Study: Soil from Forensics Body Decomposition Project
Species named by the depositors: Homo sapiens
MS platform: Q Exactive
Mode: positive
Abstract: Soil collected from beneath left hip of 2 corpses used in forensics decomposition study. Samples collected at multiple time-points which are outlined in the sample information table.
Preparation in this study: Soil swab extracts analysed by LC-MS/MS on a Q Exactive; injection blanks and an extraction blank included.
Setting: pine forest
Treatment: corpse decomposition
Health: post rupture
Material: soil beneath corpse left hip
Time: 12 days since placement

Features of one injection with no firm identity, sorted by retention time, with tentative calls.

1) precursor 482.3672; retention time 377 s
* 81.0706=0.225 (C6H9+)
* 85.1026=0.334
* 89.0602=1.000 (C4H9O2+)
* 95.0860=0.400 (C7H11+)
* 97.1027=0.192
* 121.1030=0.161
* 133.0860=0.561 (C6H13O3+)
* 177.1147=0.165 (C11H15NO+•)
* 283.1757=0.272 (C12H27O7+ (C12H25NO lost))
* 437.3559=0.288
What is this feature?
Tentative composition C24H52NO8+. This scan alone may not settle the call.
Possible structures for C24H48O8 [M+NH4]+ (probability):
  CCCCCCCCCCCC(=O)OCCOCCOCCOCCOCCOCCO: 22%
  not listed: 78%

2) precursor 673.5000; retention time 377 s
* 81.0713=0.096
* 95.0860=0.127 (C7H11+)
* 97.1026=0.083
* 109.1014=0.110 (C8H13+)
* 226.9030=0.101
* 319.2248=0.105 (C18H32NaO3+)
* 321.2451=0.069 (C20H33O3+)
* 335.2189=0.215 (C18H32NaO4+)
* 375.2556=0.061 (C23H35O4+)
* 673.5025=1.000 (precursor)
Identity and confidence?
Tentative composition C39H70NaO7+.

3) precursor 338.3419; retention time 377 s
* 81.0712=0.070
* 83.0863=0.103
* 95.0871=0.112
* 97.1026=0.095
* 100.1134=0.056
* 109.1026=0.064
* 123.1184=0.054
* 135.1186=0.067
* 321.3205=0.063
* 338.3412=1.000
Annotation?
Composition C22H44NO+; not identified further. This scan alone may not settle the call.
